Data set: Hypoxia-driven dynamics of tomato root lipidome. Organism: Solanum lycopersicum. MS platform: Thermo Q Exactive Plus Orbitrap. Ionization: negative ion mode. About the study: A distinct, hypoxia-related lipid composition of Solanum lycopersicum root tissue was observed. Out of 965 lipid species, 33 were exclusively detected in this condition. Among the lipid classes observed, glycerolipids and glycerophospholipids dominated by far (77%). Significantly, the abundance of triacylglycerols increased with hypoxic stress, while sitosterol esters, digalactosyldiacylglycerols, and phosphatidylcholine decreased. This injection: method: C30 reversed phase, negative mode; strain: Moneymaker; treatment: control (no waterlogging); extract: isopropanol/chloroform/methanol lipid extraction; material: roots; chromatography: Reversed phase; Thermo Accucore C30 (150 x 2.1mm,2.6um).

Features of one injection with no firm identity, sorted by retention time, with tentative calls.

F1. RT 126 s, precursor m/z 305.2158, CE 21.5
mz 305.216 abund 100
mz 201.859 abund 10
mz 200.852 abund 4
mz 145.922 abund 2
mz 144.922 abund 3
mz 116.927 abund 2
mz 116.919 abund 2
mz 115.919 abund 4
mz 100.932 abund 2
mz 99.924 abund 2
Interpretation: Ion formula probably C16H33O3S-. The spectrum may be mixed.

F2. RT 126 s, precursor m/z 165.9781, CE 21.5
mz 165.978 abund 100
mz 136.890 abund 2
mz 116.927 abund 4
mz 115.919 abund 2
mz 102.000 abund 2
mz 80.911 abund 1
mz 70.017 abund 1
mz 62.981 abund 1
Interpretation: Likely inorganic or metal-containing ion.

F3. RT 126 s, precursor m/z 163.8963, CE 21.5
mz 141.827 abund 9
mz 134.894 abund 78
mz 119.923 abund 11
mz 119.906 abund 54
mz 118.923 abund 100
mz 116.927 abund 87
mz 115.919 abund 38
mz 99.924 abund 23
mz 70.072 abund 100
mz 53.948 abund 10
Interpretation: Likely inorganic or metal-containing ion.

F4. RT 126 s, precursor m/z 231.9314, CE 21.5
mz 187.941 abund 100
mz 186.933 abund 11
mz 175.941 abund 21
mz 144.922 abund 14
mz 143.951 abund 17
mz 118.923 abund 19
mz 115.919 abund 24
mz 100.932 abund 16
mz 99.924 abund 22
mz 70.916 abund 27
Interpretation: Likely inorganic or metal-containing ion.

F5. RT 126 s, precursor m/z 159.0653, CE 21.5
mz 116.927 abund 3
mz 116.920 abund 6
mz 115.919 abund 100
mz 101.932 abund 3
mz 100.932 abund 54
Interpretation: Likely inorganic or metal-containing ion. The spectrum may be mixed.

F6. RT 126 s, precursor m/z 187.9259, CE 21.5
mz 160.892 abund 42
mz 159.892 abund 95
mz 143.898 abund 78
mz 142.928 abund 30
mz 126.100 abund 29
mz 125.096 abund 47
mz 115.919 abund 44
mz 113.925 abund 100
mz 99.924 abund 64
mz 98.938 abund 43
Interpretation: Likely inorganic or metal-containing ion.

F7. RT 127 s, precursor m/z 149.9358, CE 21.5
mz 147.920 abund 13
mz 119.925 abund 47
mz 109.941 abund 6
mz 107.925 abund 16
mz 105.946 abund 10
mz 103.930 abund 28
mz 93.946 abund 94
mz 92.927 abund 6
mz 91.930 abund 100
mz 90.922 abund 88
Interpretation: Likely inorganic or metal-containing ion.

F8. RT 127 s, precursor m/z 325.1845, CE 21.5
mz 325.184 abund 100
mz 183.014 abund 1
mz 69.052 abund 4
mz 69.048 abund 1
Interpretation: Composition C18H29O3S-; not identified further. This scan alone may not settle the call.

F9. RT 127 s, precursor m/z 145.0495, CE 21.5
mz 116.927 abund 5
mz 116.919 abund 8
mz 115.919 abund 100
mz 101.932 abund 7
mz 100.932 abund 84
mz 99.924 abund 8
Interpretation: Likely inorganic or metal-containing ion. The spectrum may be mixed.

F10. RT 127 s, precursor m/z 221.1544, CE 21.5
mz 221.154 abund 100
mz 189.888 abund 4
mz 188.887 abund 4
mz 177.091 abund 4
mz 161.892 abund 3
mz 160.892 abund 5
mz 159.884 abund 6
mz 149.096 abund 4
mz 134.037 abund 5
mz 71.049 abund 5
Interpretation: Likely inorganic or metal-containing ion. This scan alone may not settle the call.

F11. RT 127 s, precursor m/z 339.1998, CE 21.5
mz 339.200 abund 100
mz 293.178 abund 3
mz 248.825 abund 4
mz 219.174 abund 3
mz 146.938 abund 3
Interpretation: Ion formula probably C19H31O3S-. This scan alone may not settle the call.

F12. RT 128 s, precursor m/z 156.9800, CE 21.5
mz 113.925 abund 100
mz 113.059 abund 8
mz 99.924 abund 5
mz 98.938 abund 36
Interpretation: Likely inorganic or metal-containing ion.

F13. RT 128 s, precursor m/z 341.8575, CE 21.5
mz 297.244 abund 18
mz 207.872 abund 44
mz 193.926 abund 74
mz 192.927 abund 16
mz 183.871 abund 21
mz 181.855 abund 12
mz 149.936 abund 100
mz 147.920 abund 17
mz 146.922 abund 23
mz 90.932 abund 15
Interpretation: Likely inorganic or metal-containing ion.

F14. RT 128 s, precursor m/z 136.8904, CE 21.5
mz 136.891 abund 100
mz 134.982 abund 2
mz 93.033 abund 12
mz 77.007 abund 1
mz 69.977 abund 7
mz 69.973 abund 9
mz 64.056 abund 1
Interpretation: Likely inorganic or metal-containing ion. This scan alone may not settle the call.

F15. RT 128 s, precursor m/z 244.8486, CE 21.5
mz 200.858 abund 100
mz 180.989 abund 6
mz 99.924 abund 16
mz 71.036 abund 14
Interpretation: Likely inorganic or metal-containing ion. This scan alone may not settle the call.
